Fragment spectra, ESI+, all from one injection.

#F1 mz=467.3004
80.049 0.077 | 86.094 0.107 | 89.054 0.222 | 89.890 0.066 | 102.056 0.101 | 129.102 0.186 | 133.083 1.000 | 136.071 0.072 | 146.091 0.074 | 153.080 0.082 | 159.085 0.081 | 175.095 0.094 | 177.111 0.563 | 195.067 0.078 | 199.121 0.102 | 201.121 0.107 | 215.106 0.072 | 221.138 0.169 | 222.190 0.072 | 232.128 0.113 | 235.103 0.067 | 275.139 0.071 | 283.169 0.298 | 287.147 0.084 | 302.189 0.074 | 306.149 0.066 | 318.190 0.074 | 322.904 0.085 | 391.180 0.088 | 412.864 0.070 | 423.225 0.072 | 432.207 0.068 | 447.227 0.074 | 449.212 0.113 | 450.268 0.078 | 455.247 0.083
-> By mass alone: 146.091 C5H12N3O2+, 102.056 C4H8NO2+. Formula: undetermined. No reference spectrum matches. Observed at 3.8 min.

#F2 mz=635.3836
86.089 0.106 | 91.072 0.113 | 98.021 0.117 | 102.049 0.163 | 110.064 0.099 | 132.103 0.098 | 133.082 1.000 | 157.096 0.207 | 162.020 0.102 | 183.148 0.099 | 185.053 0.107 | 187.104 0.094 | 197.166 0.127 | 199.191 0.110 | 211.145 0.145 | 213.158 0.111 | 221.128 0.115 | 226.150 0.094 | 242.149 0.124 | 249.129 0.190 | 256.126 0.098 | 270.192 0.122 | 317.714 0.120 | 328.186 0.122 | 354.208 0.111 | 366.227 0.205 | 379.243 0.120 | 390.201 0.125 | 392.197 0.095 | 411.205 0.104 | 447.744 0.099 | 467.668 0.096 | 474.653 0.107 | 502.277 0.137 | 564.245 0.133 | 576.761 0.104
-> Ion formula probably C28H59O15+. Another ion of the same compound would help confirm this. Some main peaks are unassigned, so the spectrum may be mixed. Observed at 3.4 min.

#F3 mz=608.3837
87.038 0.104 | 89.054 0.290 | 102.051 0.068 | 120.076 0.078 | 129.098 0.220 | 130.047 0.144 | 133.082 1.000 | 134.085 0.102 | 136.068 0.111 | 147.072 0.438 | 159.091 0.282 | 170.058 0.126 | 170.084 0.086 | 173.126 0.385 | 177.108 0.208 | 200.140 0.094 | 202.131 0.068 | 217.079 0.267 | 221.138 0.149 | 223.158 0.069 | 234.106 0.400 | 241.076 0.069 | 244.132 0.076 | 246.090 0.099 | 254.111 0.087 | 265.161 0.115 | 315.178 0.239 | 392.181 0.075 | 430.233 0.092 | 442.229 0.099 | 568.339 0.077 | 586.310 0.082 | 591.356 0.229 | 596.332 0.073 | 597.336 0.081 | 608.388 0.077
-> Ion formula probably C26H58NO14+. A better scan would help confirm this. Some main peaks are unassigned, so the spectrum may be mixed. Observed at 3.3 min.

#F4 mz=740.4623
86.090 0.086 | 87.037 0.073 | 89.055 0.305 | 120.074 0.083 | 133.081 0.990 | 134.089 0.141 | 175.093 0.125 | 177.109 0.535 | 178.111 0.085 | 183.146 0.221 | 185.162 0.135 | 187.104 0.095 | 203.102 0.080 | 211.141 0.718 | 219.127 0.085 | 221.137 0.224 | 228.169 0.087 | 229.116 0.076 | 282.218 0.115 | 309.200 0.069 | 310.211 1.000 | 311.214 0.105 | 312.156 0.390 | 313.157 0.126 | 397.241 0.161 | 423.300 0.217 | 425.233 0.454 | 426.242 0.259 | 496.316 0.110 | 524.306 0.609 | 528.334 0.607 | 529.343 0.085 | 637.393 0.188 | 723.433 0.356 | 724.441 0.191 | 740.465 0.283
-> Ion formula probably C32H70NO17+. A better scan would help confirm this. Observed at 3.6 min.

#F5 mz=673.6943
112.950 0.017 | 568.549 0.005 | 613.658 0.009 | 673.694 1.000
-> Reads as inorganic or metal-containing ion. Estimated probability 0.80. Observed at 0.3 min.

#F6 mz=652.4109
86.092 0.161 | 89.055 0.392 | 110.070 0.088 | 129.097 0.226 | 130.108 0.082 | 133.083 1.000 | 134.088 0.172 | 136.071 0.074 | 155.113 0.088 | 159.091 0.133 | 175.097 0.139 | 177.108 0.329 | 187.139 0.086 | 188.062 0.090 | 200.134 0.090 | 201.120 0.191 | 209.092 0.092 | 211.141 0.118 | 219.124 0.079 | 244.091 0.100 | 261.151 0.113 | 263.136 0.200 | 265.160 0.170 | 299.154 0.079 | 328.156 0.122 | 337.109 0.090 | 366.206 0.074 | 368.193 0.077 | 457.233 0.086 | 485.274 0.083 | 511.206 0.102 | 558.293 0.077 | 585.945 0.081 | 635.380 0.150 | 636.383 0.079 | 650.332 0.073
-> Composition C28H62NO15+; not identified further. A better scan would help confirm this. Some main peaks are unassigned, so the spectrum may be mixed. Observed at 3.4 min.

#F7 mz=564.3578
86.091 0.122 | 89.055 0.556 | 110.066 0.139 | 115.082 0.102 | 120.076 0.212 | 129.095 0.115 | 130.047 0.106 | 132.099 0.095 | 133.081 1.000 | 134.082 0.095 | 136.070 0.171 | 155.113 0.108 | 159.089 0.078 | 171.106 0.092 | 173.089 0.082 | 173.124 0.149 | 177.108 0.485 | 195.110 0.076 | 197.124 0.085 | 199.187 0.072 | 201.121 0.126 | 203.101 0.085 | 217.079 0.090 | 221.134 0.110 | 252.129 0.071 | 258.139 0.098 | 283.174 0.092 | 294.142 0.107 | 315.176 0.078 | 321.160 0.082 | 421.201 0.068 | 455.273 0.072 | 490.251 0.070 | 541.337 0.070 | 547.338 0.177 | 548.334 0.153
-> Ion formula probably C24H54NO13+. A better scan would help confirm this. Some main peaks are unassigned, so the spectrum may be mixed. Observed at 3.3 min.

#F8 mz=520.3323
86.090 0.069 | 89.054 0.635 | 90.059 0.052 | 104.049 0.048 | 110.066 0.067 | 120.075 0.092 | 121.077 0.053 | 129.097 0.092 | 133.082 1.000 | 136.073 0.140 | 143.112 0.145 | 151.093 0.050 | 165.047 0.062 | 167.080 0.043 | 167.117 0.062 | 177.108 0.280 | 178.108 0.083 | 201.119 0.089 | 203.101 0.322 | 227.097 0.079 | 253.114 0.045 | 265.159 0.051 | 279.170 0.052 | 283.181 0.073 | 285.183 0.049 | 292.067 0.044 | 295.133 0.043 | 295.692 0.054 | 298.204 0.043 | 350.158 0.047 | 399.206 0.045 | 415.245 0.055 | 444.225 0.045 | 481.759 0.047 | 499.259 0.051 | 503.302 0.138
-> Composition C22H50NO12+; not identified further. A better scan would help confirm this. Some main peaks are unassigned, so the spectrum may be mixed. Observed at 3.2 min.

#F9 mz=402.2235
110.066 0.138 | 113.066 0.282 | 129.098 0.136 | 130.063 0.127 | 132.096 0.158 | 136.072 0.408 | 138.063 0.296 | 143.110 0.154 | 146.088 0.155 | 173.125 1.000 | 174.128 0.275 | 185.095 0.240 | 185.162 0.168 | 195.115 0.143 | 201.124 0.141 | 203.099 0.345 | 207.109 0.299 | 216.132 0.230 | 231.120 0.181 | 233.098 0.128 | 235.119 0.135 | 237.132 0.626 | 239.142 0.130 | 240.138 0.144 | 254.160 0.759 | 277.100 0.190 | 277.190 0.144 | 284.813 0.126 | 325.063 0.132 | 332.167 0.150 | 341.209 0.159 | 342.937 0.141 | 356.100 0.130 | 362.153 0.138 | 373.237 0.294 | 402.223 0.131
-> Ion formula probably C18H32N3O7+. A better scan would help confirm this. Estimated probability 0.81. Observed at 3.4 min.
Peaks:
402.223: C18H32N3O7+ (precursor)
341.209: C17H29N2O5+ loss of CH3NO2
332.167: C15H26NO7+ loss of C3H6N2
277.190: C16H25N2O2+ loss of C2H7NO5
277.100: C10H17N2O7+ loss of C8H15N
254.160: C10H24NO6+ loss of C8H8N2O
240.138: C16H18NO+ loss of C2H14N2O6
239.142: C17H19O+ loss of CH13N3O6
237.132: C10H21O6+ loss of C8H11N3O
235.119: C10H19O6+ loss of C8H13N3O
216.132: C9H18N3O3+ loss of C9H14O4
201.124: C9H17N2O3+
195.115: C15H15+
185.095: C13H13O+
136.072: C3H10N3O3+

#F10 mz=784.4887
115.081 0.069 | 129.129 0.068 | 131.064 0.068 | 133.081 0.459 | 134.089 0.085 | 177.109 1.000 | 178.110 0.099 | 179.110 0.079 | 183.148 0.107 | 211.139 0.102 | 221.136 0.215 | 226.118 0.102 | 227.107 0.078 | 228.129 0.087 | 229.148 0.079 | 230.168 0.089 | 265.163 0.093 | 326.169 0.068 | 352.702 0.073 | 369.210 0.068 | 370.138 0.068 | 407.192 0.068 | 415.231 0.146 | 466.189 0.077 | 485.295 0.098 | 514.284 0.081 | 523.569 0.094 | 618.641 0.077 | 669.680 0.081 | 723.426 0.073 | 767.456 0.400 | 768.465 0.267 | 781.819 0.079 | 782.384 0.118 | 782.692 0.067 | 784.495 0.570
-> Ion formula probably C34H74NO18+. A better scan would help confirm this. Some main peaks are unassigned, so the spectrum may be mixed. Observed at 3.6 min.

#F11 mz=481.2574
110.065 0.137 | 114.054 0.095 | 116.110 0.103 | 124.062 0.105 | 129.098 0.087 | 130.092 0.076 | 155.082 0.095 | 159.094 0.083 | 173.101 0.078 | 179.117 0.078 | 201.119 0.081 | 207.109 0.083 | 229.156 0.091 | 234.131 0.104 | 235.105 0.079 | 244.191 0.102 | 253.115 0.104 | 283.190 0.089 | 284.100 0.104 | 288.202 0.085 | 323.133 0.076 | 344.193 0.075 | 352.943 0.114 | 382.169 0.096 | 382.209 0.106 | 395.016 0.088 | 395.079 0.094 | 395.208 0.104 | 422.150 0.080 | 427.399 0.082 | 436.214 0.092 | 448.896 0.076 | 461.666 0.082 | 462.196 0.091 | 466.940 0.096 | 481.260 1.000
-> Ion formula probably C20H42NaO11+. Another ion of the same compound would help confirm this. Observed at 2.7 min.

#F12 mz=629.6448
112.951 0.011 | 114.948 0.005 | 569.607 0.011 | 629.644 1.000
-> Reads as inorganic or metal-containing ion. Estimated probability 0.80. Observed at 0.3 min.

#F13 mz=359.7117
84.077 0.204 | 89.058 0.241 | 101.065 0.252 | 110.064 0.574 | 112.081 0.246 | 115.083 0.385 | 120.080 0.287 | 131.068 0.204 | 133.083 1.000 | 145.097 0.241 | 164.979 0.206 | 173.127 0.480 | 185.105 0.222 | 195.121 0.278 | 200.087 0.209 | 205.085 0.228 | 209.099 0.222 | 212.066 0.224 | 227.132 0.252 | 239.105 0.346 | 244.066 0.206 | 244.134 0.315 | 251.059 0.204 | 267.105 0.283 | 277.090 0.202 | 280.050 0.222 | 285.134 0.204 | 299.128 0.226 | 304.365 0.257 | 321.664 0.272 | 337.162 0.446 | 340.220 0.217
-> By mass alone: 120.080 C8H10N+, 89.058 C4H9O2+. Formula: undetermined. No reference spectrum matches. Observed at 3.5 min.

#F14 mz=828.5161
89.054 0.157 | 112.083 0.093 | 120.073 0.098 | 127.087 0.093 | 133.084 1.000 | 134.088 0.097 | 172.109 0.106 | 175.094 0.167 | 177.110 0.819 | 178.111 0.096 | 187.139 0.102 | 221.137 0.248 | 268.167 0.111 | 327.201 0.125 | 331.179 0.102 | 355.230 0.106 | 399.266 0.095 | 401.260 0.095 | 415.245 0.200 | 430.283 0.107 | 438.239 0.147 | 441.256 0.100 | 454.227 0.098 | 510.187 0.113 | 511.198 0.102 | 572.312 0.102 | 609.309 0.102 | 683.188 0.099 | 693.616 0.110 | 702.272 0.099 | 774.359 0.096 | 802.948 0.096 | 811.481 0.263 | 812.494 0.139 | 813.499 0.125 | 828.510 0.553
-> [M+NH4]+ of C36H74O19, probably OCCOCCOCCOCCOCCOCCOCCOCCOCCOCCOCCOCCOCCOCCOCCOCCOCCOCCO. Estimated probability 0.72. Observed at 3.8 min.
Ranked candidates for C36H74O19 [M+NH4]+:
OCCOCCOCCOCCOCCOCCOCCOCCOCCOCCOCCOCCOCCOCCOCCOCCOCCOCCO: 72%
none of these: 28%
Peaks:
828.510: C36H78NO19+ (precursor)
811.481: C36H75O19+ loss of NH3
454.227: C19H36NO11+
441.256: C34H33+
430.283: C22H40NO7+
415.245: C25H35O5+
399.266: C29H35O+
355.230: C16H35O8+
327.201: C14H31O8+
268.167: C18H22NO+
221.137: C10H21O5+
175.094: C8H15O4+
133.084: C6H13O3+

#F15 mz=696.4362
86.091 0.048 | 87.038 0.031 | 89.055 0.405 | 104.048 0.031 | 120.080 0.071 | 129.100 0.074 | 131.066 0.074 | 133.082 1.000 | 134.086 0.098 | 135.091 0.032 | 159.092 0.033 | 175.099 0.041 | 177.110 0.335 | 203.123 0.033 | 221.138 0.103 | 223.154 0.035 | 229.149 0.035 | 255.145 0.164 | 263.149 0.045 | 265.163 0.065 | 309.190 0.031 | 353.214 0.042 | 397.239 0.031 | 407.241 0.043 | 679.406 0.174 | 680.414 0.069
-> Ion formula probably C30H66NO16+. A better scan would help confirm this. Some main peaks are unassigned, so the spectrum may be mixed. Observed at 3.5 min.

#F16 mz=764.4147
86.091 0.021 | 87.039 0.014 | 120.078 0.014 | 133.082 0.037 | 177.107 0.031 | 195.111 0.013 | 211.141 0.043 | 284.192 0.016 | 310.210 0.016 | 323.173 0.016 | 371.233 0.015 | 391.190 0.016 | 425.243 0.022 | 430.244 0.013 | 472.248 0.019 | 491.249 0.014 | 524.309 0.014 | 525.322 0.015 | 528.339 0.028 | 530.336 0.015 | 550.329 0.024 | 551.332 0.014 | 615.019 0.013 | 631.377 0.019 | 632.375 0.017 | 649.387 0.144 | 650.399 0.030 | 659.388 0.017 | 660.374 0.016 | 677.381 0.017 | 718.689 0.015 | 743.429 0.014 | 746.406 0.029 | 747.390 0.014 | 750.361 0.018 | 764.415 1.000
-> C34H59N7NaO11+; most likely C34H59N7O11 as [M+Na]+. No structure assigned. Another ion of the same compound would help confirm this. Estimated probability 0.89. Observed at 3.7 min.
Peaks:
764.415: C34H59N7NaO11+ (precursor)
747.390: C34H56N6NaO11+ loss of NH3
746.406: C34H57N7NaO10+ loss of H2O
120.078: C6H11NNa+

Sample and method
Source: Homo sapiens
Mass spectrometer: maXis
Material: sputum
Extract: ethyl acetate and methanol
Method: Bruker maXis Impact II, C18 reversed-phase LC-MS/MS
Clinical group: cystic fibrosis
Data set: Longitudinal CF Sputum Samples
Repository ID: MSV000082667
